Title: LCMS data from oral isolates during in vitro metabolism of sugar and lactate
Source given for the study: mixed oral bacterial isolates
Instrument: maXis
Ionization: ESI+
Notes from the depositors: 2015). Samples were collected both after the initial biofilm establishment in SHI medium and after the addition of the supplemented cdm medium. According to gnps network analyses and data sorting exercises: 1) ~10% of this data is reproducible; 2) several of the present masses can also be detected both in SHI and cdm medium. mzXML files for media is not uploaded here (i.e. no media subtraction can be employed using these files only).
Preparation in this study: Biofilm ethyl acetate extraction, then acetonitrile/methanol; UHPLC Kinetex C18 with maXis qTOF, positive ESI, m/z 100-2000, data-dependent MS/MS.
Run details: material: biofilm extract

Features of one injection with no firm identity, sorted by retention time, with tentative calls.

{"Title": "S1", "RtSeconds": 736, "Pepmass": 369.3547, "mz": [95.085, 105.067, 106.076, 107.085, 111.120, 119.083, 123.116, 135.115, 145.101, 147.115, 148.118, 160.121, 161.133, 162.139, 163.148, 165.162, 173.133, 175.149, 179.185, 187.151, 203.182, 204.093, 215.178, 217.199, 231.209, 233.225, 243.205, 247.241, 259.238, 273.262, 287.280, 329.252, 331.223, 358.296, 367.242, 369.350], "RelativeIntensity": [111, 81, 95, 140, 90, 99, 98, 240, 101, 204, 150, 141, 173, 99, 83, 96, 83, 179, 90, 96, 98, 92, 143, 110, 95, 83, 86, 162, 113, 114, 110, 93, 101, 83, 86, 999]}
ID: Tentative composition C27H45+.
Annotated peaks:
  369.350 = precursor
  247.241 = C18H31+
  233.225 = C17H29+
  231.209 = C17H27+
  215.178 = C16H23+
  175.149 = C13H19+
  173.133 = C13H17+
  165.162 = C12H21+
  163.148 = C12H19+
  161.133 = C12H17+
  147.115 = C11H15+
  145.101 = C11H13+
  135.115 = C10H15+
  123.116 = C9H15+
  119.083 = C9H11+
  107.085 = C8H11+
  95.085 = C7H11+

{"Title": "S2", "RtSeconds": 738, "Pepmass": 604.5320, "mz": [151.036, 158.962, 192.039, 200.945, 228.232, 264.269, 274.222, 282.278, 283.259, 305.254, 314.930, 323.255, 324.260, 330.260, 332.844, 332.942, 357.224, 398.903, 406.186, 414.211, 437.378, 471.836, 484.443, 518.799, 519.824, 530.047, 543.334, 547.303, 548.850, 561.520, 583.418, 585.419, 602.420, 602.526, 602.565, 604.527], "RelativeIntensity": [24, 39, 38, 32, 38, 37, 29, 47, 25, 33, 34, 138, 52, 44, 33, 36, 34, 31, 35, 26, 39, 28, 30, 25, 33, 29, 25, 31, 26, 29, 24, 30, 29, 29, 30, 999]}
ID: Tentative composition C36H71NNaO4+. This ion alone may not settle the call.

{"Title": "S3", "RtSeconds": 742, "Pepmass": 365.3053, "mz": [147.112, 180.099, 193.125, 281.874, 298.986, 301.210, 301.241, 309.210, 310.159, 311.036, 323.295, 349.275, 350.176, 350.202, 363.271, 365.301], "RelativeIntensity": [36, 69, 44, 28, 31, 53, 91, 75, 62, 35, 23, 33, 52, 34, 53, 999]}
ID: Tentative composition C21H42NaO3+. This ion alone may not settle the call.

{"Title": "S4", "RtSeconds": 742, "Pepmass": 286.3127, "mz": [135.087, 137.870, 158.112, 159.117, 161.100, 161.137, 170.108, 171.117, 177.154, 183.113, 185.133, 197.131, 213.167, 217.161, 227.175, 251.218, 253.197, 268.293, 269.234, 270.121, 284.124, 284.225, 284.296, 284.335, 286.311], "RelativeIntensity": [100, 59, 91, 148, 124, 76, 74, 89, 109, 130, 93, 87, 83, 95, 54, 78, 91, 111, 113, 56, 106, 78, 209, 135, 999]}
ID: Tentative composition C18H40NO+. A better scan would help confirm this.

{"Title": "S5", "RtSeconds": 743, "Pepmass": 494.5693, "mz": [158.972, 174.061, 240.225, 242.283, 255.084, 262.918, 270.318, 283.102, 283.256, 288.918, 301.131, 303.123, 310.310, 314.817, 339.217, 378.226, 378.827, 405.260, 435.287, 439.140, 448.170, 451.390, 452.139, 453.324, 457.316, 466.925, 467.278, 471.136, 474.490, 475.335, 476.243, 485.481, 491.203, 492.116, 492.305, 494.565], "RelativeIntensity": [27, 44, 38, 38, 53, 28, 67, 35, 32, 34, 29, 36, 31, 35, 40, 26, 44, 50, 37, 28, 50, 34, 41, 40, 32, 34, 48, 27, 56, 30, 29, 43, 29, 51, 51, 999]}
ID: Tentative composition C34H72N+.

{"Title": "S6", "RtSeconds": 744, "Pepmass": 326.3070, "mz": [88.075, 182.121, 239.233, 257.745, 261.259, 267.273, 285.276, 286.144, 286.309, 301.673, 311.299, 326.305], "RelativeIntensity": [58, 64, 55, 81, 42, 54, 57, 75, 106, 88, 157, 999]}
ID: Tentative composition C20H40NO2+.

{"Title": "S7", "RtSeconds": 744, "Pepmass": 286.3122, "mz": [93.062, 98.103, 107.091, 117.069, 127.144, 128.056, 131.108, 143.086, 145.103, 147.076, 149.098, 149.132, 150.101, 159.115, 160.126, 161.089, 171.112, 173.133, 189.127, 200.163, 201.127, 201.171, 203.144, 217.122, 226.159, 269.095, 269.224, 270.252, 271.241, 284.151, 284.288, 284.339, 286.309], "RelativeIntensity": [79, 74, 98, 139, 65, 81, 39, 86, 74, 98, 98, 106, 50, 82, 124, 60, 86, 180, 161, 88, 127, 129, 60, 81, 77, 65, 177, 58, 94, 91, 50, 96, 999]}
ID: Tentative composition C18H40NO+. A better scan would help confirm this.

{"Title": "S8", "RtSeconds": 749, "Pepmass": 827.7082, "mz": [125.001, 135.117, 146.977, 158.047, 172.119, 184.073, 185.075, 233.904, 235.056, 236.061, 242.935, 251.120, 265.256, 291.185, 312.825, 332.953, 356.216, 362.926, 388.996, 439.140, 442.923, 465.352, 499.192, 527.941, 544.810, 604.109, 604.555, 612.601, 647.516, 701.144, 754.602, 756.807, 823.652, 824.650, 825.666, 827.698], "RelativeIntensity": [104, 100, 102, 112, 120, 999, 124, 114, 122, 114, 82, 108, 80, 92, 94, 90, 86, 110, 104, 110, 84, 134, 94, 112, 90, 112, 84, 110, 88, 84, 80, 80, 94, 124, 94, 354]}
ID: A weak lead: SM 43:2;O2, C48H95N2O6P, [M+H]+.
Annotated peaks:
  827.698 = precursor
  754.602 = C44H85NO6P+
  647.516 = C35H72N2O6P+
  612.601 = C42H78NO+
  184.073 = C5H15NO4P+
  135.117 = C10H15+
  125.001 = C2H6O4P+

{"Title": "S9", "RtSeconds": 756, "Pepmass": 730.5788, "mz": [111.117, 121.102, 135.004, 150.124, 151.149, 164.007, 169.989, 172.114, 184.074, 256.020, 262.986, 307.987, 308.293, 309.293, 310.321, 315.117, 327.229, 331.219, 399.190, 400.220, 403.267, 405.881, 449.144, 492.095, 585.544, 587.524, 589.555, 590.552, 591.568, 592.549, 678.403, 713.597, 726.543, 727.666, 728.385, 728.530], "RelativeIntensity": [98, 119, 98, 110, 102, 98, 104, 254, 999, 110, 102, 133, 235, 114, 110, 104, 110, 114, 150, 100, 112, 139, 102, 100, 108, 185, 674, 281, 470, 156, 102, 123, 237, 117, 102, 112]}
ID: Tentative composition C41H81NO7P+. Likely class: Glycerophospholipids.
Annotated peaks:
  590.552 = C38H72NO3+
  589.555 = C39H73O3+
  308.293 = C20H38NO+
  151.149 = C11H19+
  121.102 = C9H13+
  111.117 = C8H15+

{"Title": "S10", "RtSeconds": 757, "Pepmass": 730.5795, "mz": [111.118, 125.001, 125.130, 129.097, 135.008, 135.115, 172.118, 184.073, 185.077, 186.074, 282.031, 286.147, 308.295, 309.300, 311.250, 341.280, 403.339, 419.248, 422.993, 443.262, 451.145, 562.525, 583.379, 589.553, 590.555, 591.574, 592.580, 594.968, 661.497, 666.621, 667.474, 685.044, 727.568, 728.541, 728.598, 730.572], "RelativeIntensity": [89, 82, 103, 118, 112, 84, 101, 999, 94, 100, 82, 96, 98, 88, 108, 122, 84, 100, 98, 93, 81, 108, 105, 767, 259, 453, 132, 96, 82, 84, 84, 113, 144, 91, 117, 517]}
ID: Tentative composition C41H81NO7P+. Likely class: Glycerophospholipids.
Annotated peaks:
  730.572 = precursor
  591.574 = C39H75O3+
  589.553 = C39H73O3+
  341.280 = C24H37O+
  308.295 = C20H38NO+
  186.074 = C8H12NO4+
  125.001 = C2H6O4P+
  111.118 = C8H15+

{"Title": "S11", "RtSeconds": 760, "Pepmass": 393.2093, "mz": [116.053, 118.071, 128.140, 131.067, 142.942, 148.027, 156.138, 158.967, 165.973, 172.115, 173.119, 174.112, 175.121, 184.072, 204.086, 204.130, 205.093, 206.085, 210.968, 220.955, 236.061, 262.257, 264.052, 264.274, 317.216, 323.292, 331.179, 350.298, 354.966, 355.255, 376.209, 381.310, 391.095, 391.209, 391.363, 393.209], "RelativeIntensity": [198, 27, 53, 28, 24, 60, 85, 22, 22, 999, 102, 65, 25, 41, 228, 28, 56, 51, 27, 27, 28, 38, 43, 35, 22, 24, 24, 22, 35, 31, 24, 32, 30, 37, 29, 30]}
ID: C18H37N2OS3+; most likely C18H36N2OS3 as [M+H]+. No structure assigned.
Chance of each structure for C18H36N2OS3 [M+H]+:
  CCCCN(CCCC)C(=O)SSC(=S)N(CCCC)CCCC (in silico): 19%
  other: 81%
Annotated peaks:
  393.209 = precursor
  264.052 = C10H18NOS3+
  172.115 = C9H18NS+
  156.138 = C9H18NO+
  116.053 = C5H10NS+

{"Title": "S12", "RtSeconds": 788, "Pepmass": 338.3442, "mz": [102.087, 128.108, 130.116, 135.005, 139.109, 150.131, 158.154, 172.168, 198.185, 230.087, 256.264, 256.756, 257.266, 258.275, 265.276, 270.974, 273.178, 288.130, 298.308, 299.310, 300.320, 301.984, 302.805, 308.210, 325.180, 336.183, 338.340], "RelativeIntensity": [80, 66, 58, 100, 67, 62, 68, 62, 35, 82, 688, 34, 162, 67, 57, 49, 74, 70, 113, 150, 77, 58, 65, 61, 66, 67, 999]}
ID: C22H44NO+; most likely C22H43NO as [M+H]+. No structure assigned.
Annotated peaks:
  338.340 = precursor
  298.308 = C19H40NO+
  256.264 = C16H34NO+
  198.185 = C12H24NO+
  172.168 = C10H22NO+
  158.154 = C9H20NO+
  128.108 = C7H14NO+

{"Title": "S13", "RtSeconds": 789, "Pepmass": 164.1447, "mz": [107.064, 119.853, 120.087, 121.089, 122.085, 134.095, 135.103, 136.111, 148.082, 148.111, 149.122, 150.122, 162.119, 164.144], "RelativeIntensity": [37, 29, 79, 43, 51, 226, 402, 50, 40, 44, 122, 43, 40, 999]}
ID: C11H18N+; most likely C11H17N as [M+H]+. No structure assigned. Likely class: Pyridines and derivatives. A better scan would help confirm this.
Annotated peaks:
  164.144 = precursor
  148.111 = C10H14N+
  136.111 = C9H14N+
  134.095 = C9H12N+

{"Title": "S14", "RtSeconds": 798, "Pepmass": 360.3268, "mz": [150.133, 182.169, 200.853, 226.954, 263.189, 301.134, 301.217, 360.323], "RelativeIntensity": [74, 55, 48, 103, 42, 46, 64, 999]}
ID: The ion is C22H43NNaO+. This ion alone may not settle the call.

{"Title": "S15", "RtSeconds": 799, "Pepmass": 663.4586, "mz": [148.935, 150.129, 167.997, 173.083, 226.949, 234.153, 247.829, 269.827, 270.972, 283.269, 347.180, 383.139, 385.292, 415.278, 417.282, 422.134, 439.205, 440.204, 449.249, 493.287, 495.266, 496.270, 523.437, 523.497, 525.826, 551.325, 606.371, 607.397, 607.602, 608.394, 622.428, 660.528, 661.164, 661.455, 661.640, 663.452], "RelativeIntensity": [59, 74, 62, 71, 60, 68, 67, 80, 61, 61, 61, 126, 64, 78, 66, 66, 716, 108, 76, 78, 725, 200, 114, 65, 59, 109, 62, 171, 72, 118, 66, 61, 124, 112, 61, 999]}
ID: C42H64O4P+; most likely C42H63O4P as [M+H]+. No structure assigned.
Chance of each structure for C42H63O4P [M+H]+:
  Tris(2,4-di-tert-butylphenyl)phosphate, CC(C)(C)c1ccc(OP(=O)(Oc2ccc(C(C)(C)C)cc2C(C)(C)C)Oc2ccc(C(C)(C)C)cc2C(C)(C)C)c(C(C)(C)C)c1: 18%
  other: 82%
Annotated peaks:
  663.452 = precursor
  607.397 = C38H56O4P+
  551.325 = C34H48O4P+
  495.266 = C30H40O4P+
  493.287 = C31H42O3P+
  439.205 = C26H32O4P+
  385.292 = C29H37+
  383.139 = C22H24O4P+
  347.180 = C27H23+

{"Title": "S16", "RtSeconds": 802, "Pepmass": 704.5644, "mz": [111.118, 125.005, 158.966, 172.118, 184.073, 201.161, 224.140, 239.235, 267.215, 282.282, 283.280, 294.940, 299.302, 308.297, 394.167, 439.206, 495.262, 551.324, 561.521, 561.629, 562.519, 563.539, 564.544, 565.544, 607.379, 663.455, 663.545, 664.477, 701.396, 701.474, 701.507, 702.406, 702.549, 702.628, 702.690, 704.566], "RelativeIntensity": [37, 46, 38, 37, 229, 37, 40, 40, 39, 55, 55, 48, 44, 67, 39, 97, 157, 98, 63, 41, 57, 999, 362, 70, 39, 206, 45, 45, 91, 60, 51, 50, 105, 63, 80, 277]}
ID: Tentative composition C39H79NO7P+. Likely class: Glycerophospholipids.
Annotated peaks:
  704.566 = precursor
  563.539 = C37H71O3+
  562.519 = C36H68NO3+
  561.521 = C37H69O3+
  308.297 = C20H38NO+
